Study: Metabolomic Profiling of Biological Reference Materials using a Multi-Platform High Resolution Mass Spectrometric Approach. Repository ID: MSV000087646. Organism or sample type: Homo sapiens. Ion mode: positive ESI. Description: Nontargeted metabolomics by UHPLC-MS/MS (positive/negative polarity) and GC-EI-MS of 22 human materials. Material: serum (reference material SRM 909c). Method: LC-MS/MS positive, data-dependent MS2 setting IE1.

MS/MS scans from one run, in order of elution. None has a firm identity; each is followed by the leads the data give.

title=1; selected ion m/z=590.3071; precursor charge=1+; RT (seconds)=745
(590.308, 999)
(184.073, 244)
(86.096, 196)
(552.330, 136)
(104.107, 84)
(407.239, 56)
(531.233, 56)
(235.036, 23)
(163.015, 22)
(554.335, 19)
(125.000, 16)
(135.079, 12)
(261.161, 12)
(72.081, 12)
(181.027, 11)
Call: Precursor loses C3H9N to 531.233. Low-mass fragments fit 104.107 C5H14NO+, 86.096 C5H12N+. Formula: undetermined. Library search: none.

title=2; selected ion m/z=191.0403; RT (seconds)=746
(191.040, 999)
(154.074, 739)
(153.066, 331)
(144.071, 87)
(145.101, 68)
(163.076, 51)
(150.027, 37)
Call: Formula: undetermined. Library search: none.

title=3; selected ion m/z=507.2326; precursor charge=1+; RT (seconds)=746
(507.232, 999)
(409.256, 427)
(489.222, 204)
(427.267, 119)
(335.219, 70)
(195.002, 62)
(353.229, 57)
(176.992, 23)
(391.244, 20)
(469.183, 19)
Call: Tentative composition C25H35N2O9+. Another ion of the same compound would help confirm this.

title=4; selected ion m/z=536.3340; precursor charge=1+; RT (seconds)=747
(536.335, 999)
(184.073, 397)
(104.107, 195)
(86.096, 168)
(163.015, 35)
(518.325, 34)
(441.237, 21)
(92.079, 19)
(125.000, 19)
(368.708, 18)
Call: C26H51NO8P+; most likely C26H50NO8P as [M+H]+. No structure assigned. Class: Glycerophospholipids. Confidence 0.86.
Peak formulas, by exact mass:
536.335 precursor
518.325 C26H49NO7P+
184.073 C5H15NO4P+
163.015 C5H8O4P+
125.000 C2H6O4P+
104.107 C5H14NO+
86.096 C5H12N+

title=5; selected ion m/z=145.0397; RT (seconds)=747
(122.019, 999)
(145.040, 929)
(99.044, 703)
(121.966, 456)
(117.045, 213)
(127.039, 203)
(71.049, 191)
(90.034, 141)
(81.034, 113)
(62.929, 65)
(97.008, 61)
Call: Precursor loses CO to 117.045. Low-mass fragments fit 117.045 C7H5N2+, 90.034 C6H4N+, 81.034 C5H5O+, 71.049 C4H7O+. Formula: undetermined. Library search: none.

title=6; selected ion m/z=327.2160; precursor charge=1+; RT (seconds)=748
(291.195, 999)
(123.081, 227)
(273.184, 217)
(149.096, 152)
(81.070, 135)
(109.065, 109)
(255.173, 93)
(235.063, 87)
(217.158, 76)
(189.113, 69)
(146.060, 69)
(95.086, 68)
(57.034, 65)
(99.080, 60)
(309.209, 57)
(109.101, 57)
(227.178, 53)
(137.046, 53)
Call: Tentative composition C18H31O5+. This scan alone may not settle the call. Confidence 0.79.
Peak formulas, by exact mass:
291.195 C18H27O3+
273.184 C18H25O2+
255.173 C18H23O+
189.113 C9H17O4+
149.096 C10H13O+
123.081 C8H11O+
109.101 C8H13+
109.065 C7H9O+
99.080 C6H11O+
95.086 C7H11+
81.070 C6H9+
57.034 C3H5O+

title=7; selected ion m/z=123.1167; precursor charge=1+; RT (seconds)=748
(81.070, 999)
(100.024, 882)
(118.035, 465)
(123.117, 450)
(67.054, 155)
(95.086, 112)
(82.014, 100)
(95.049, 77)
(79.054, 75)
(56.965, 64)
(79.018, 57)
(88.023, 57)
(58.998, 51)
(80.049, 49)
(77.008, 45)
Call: Tentative composition C9H15+.

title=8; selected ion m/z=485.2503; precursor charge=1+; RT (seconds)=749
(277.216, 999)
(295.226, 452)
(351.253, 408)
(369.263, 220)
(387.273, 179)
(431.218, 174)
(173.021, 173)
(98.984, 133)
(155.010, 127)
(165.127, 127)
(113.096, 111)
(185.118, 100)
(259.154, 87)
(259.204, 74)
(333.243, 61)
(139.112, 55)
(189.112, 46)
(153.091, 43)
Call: Tentative composition C26H38NaO7+. Another ion of the same compound would help confirm this. Confidence 0.58.
Peak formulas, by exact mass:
351.253 C21H35O4+
333.243 C21H33O3+
295.226 C18H31O3+
277.216 C18H29O2+
259.204 C16H28NaO+
259.154 C13H23O5+
189.112 C9H17O4+
185.118 C10H17O3+
173.021 C8H6NaO3+
165.127 C11H17O+
153.091 C9H13O2+
139.112 C9H15O+
113.096 C7H13O+

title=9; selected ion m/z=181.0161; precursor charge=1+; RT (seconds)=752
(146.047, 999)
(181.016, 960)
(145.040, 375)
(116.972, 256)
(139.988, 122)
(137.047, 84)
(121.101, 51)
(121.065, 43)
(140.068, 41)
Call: Tentative composition C8H6ClN2O+. Confidence 0.80.
Peak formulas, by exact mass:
181.016 precursor
146.047 C8H6N2O+•
145.040 C8H5N2O+
Possible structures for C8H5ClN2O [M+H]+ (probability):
7% 8-chloro-8H-1,7-naphthyridin-4-one, O=C1C=CN=C2C1=CC=NC2Cl
4% 6-chloro-6H-quinazolin-4-one, O=C1N=CN=C2C=CC(Cl)C=C12
89% not listed

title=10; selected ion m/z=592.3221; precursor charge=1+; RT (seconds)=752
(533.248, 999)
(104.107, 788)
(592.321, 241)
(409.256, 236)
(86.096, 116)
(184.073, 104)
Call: Tentative composition C26H52NNaO10P+. Class: Glycerophospholipids. Confidence 0.69.
Peak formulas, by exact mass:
592.321 precursor
533.248 C23H43NaO10P+
409.256 C21H38NaO6+
104.107 C5H14NO+
86.096 C5H12N+

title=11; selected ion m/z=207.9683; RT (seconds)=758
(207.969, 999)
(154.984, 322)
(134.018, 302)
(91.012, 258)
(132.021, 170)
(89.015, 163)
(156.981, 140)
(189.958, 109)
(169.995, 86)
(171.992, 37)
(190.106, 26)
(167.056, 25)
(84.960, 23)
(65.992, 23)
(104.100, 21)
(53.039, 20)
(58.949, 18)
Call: Precursor loses H2O to 189.958, HCl to 171.992. Formula: undetermined. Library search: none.

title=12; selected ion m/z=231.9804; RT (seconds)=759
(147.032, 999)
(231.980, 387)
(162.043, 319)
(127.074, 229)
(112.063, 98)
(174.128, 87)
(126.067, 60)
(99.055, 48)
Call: Formula: undetermined. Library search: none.

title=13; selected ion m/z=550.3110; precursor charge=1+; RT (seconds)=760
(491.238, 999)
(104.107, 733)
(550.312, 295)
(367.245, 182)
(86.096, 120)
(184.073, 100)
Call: A weak lead: LPC 16:0;O2, C24H50NO9P, [M+Na]+. Confidence 0.86.
Peak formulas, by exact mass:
550.312 precursor
491.238 C21H41NaO9P+
367.245 C19H36NaO5+
104.107 C5H14NO+
86.096 C5H12N+

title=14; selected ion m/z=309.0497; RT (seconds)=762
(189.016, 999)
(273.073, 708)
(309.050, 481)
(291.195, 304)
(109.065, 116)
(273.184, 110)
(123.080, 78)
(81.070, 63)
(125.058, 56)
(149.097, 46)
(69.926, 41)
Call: Precursor loses HCl to 273.073. Low-mass fragments fit 81.070 C6H9+. Formula: undetermined. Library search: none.

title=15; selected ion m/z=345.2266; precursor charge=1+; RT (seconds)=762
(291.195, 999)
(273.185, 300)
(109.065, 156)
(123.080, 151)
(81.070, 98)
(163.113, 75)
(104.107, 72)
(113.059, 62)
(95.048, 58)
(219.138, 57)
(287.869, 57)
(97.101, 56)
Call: C18H33O6+; most likely C18H32O6 as [M+H]+. No structure assigned. Confidence 0.88.
Peak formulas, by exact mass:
291.195 C18H27O3+
273.185 C18H25O2+
123.080 C8H11O+
113.059 C6H9O2+
109.065 C7H9O+
97.101 C7H13+
95.048 C6H7O+
81.070 C6H9+
Possible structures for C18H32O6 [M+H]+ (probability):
11% delta14-9-PhytoF, CCC(O)C=CC(O)C1CC(O)C(CCCCCCCC(=O)O)O1
10% delta14-10-PhytoF, CCC(O)C=CC1OC(C(O)CCCCCCCC(=O)O)CC1O
8% FA 18:2+4O, CCC(O)C1CC(O)C(C=CC(O)CCCCCCCC(=O)O)O1
4% delta10-13-PhytoF, CCC1OC(C(O)C=CC(O)CCCCCCCC(=O)O)CC1O
67% not listed

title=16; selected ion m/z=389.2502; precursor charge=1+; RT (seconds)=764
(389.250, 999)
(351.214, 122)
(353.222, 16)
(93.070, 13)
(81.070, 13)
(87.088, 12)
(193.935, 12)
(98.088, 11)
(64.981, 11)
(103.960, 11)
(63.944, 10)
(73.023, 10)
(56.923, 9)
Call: Low-mass fragments fit 93.070 C7H9+, 81.070 C6H9+. Formula: undetermined. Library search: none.

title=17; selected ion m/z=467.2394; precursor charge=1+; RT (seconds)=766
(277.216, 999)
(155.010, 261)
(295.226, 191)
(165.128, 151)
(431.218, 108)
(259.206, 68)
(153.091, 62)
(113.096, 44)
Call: Tentative composition C26H36NaO6+. Another ion of the same compound would help confirm this. Confidence 0.71.
Peak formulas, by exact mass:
295.226 C18H31O3+
277.216 C18H29O2+
259.206 C18H27O+
165.128 C11H17O+
153.091 C9H13O2+
113.096 C7H13O+

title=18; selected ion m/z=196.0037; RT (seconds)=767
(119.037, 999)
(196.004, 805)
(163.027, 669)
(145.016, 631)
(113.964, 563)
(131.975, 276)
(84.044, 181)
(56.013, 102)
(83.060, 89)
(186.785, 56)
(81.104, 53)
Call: Low-mass fragments fit 56.013 C2H2NO+. Formula: undetermined. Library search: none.

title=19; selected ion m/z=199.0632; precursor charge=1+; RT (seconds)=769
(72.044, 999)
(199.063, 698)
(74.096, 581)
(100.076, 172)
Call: [M+H]+ of C9H11ClN2O, probably Monuron, CN(C)C(=O)Nc1ccc(Cl)cc1. Confidence 0.75.
Peak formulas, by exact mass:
199.063 precursor
100.076 C5H10NO+
72.044 C3H6NO+
Possible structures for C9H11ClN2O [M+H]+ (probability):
75% Monuron, CN(C)C(=O)Nc1ccc(Cl)cc1
13% 3-(3-chlorophenyl)-1,1-dimethylurea, CN(C)C(=O)Nc1cccc(Cl)c1
12% not listed

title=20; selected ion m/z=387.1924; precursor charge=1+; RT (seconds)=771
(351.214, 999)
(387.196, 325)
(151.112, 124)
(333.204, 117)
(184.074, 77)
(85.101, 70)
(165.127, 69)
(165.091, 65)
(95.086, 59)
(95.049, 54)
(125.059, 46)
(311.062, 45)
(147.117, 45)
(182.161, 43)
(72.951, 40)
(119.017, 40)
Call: Tentative composition C18H33ClNaO5+. Confidence 0.58.
Peak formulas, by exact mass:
351.214 C18H32NaO5+
165.127 C11H17O+
165.091 C10H13O2+
151.112 C10H15O+
147.117 C11H15+
125.059 C7H9O2+
95.086 C7H11+
95.049 C6H7O+
85.101 C6H13+

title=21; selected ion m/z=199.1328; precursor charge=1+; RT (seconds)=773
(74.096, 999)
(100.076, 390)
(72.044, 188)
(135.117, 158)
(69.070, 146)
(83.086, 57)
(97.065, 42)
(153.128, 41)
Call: Composition C11H19O3+; not identified further. Some main peaks are unassigned, so the spectrum may be mixed.

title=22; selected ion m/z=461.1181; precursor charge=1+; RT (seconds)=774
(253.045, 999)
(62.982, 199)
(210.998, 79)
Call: Ranked ion formulas (unconfirmed): C21H21N2O10+, score 0.37. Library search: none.

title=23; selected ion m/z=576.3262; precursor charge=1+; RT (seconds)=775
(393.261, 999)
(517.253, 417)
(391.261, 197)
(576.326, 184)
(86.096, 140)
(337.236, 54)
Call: C26H52NNaO9P+; most likely C26H52NO9P as [M+Na]+. No structure assigned. Class: Glycerophospholipids. Confidence 0.98.
Peak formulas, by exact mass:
576.326 precursor
517.253 C23H43NaO9P+
393.261 C21H38NaO5+
337.236 C18H34NaO4+
86.096 C5H12N+
Possible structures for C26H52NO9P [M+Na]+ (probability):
13% CC(=O)OC(COCCCCCCCCCCCCCCCC(=O)O)COP(=O)([O-])OCC[N+](C)(C)C
87% not listed

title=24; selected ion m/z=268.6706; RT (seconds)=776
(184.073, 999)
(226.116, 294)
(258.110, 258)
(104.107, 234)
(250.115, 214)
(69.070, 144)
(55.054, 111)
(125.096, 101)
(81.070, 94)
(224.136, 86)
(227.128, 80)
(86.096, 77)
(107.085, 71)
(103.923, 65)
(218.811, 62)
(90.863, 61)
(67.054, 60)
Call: Low-mass fragments fit 67.054 C5H7+, 55.054 C4H7+. Formula: undetermined. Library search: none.

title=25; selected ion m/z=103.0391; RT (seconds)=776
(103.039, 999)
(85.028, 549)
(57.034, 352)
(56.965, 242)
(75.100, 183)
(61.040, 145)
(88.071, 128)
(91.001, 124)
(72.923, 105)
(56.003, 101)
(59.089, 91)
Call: C4H7O3+; most likely C4H6O3 as [M+H]+. No structure assigned.
